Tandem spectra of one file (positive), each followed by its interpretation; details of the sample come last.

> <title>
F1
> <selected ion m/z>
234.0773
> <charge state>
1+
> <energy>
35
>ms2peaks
112.0738 / 18 <C4H11NNaO+>
144.9451 / 2
144.9933 / 100 <C3H6NaO3S+ (C4H11NO lost)>
145.0361 / 2
163.0043 / 4 <C3H8NaO4S+ (C4H9N lost)>
173.0816 / 6
217.1077 / 4
234.0761 / 32 <C7H17NNaO4S+ (precursor)>
-> Likely formula C7H17NO4S ([M+Na]+, ion C7H17NNaO4S+). Likely class: Organic sulfonic acids and derivatives. (p = 0.87). Retention 313 s.
Structure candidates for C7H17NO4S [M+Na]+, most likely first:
- C[N+](C)(CCO)CCCS(=O)(=O)[O-] 0.32
- other 0.68

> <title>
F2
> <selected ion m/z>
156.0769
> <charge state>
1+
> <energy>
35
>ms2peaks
72.0991 / 4
95.0616 / 12 <C5H7N2+ (CH3NO2 lost)>
110.0719 / 100 <C5H8N3+ (CH2O2 lost)>
110.9191 / 5
138.0197 / 7
156.0770 / 33 <C6H10N3O2+ (precursor)>
-> Likely formula C6H9N3O2 ([M+H]+, ion C6H10N3O2+). (p = 0.72). Retention 320 s.
Structure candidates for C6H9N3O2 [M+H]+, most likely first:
- histidine, NC(Cc1c[nH]cn1)C(=O)O 0.39
- Cc1ncc(N)n1CC(=O)O (in silico) 0.05
- 3-Imidazolyl-alanine, NC(Cc1ncc[nH]1)C(=O)O 0.03
- other 0.53

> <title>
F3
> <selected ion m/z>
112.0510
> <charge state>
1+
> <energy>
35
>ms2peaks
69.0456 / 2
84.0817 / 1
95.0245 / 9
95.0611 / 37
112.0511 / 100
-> The ion is C4H6N3O+. Retention 326 s.

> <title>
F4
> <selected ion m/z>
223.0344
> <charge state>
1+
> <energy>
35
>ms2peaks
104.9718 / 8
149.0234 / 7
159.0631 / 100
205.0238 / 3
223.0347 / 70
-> Tentative composition C5H13NaO6P+. Retention 332 s.

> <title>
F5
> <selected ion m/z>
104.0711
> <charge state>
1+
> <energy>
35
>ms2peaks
56.0504 / 30 <C3H6N+ (CH4O2 lost)>
57.0344 / 12 <C3H5O+ (CH5NO lost)>
58.0662 / 3
61.0116 / 100
75.0448 / 2
86.0608 / 66 <C4H8NO+ (H2O lost)>
104.0712 / 64 <C4H10NO2+ (precursor)>
-> The ion is C4H10NO2+. (p = 1.00). Retention 304 s.

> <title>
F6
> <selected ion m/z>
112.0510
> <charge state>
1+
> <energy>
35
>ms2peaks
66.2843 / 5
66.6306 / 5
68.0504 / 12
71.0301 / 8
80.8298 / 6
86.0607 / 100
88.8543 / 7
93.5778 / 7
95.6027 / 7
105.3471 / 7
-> The ion is C4H6N3O+. This scan alone may not settle the call. Much of the strong signal is not assigned to this ion. Retention 304 s.

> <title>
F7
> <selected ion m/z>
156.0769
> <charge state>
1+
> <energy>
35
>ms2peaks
71.8794 / 4
95.0611 / 9 <C5H7N2+ (CH3NO2 lost)>
110.0718 / 100 <C5H8N3+ (CH2O2 lost)>
117.0677 / 3
138.0191 / 9
139.0769 / 5
156.0771 / 28 <C6H10N3O2+ (precursor)>
-> [M+H]+ of C6H9N3O2; probably histidine, NC(Cc1c[nH]cn1)C(=O)O or a near isomer. Likely class: Carboxylic acids and derivatives. (p = 0.78). Retention 297 s.
Structure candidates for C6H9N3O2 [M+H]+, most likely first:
- histidine, NC(Cc1c[nH]cn1)C(=O)O 0.44
- other 0.56

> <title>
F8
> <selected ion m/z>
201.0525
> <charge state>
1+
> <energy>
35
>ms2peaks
71.0500 / 100 <C4H7O+>
82.9900 / 24 <H4O3P+>
83.0499 / 43 <C5H7O+>
89.0604 / 13 <C4H9O2+>
101.0603 / 61 <C5H9O2+ (H5O4P lost)>
119.0708 / 66 <C5H11O3+ (*CC(CO)(CO)CO)>
137.0812 / 15
165.0318 / 5 <C5H10O4P+ (2 H2O lost)>
201.0524 / 2 <C5H14O6P+ (precursor)>
-> [M+H]+ of C5H13O6P, probably OCC(CO)(CO)COP(O)O. (p = 0.72). Retention 323 s.
Structure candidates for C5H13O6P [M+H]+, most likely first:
- OCC(CO)(CO)COP(O)O 0.72
- other 0.28

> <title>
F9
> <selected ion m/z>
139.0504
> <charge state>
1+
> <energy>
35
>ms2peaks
93.0454 / 5 <C5H5N2+ (CH2O2 lost)>
95.0610 / 9 <C5H7N2+ (CO2 lost)>
121.0401 / 52 <C6H5N2O+ (H2O lost)>
139.0503 / 100 <C6H7N2O2+ (precursor)>
-> [M+H]+ of C6H6N2O2; probably Urocanic acid, O=C(O)C=Cc1cnc[nH]1 or a near isomer. Likely class: Azoles. (p = 0.75). Retention 320 s.
Structure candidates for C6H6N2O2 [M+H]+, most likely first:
- Urocanic acid, O=C(O)C=Cc1cnc[nH]1 0.46
- other 0.54

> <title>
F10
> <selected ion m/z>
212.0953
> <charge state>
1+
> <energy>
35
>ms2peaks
58.0661 / 1 <C3H8N+>
72.0816 / 2 <C4H10N+>
90.0921 / 7 <C4H12NO+>
123.0115 / 6 <C3H7O3S+ (C4H11NO lost)>
168.0692 / 3 <C5H14NO3S+ (C2H4O lost)>
212.0955 / 100 <C7H18NO4S+ (precursor)>
-> The ion is C7H18NO4S+. Likely class: Organic sulfonic acids and derivatives. (p = 1.00). Retention 329 s.
Structure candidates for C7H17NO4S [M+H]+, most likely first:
- C[N+](C)(CCO)CCCS(=O)(=O)[O-] 0.30
- other 0.70

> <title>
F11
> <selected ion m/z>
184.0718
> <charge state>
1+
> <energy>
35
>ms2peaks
55.9063 / 11
64.9567 / 12
110.0720 / 100 <C5H8N3+ (C2H2O3 lost)>
156.0770 / 67 <C6H10N3O2+ (CO lost)>
184.0750 / 33
-> Likely formula C7H9N3O3 ([M+H]+, ion C7H10N3O3+). (p = 0.80). Retention 335 s.
Structure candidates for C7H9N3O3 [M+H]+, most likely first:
- 2-formamido-3-(1H-imidazol-5-yl)propanoic acid, O=CNC(Cc1cnc[nH]1)C(=O)O 0.40
- 2-amino-3-(3-formylimidazol-4-yl)propanoic acid, NC(Cc1cncn1C=O)C(=O)O 0.07
- O=CNC(Cc1ncc[nH]1)C(=O)O (in silico) 0.03
- other 0.50

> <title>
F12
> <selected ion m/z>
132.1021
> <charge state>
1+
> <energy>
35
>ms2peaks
69.0707 / 6 <C5H9+ (CH5NO2 lost)>
86.0607 / 7 <C4H8NO+ (C2H6O lost)>
86.0971 / 100 <C5H12N+ (CH2O2 lost)>
86.1180 / 2
114.0553 / 6
132.1021 / 3 <C6H14NO2+ (precursor)>
-> Likely formula C6H13NO2 ([M+H]+, ion C6H14NO2+). Likely class: Carboxylic acids and derivatives. (p = 0.85). Retention 317 s.
Structure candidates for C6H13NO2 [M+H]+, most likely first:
- Leucine, CC(C)CC(N)C(=O)O 0.27
- CCCC(C)(N)C(=O)O 0.04
- Norleucine, CCCCC(N)C(=O)O 0.03
- other 0.66

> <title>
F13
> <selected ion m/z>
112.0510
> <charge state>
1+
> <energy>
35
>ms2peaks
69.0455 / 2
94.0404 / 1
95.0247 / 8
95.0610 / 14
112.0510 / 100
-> The ion is C4H6N3O+. Retention 304 s.

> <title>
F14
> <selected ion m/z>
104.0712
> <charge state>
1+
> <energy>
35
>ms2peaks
56.0504 / 3
57.0344 / 7 <C3H5O+ (CH5NO lost)>
58.0661 / 100 <C3H8N+ (CH2O2 lost)>
61.0116 / 8
86.0608 / 38 <C4H8NO+ (H2O lost)>
104.0713 / 72 <C4H10NO2+ (precursor)>
-> [M+H]+ of C4H9NO2, probably 3-aminoisobutanoic acid, CC(CN)C(=O)O. (p = 0.70). Retention 326 s.
Structure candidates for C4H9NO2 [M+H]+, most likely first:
- 3-aminoisobutanoic acid, CC(CN)C(=O)O 0.70
- other 0.30

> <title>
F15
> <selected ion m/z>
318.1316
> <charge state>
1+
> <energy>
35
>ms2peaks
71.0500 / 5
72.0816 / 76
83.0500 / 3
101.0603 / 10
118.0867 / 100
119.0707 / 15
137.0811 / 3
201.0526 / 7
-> Formula candidates: C10H25NO8P+, score 0.55. The first would be C10H24NO8P as [M+H]+. If C10H25NO8P+: main product ions: 201.0526 C5H14O6P+, 119.0707 C5H11O3+, 118.0867 C5H12NO2+, 101.0603 C5H9O2+, 72.0816 C4H10N+, 71.0500 C4H7O+. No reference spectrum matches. Retention 329 s.

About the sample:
Source: Mus musculus
Instrument: Thermo Q Exactive Orbitrap
This injection: genotype: Akita diabetic dam; health: diabetic pregnancy (hyperglycemic); material: fetal heart; time: embryonic day 10; treatment: 13C-glucose infusion of dam for 3 hours; chromatography: HILIC; SeQuant ZIC-HILIC (150 x 2.1mm,5um)
Dataset: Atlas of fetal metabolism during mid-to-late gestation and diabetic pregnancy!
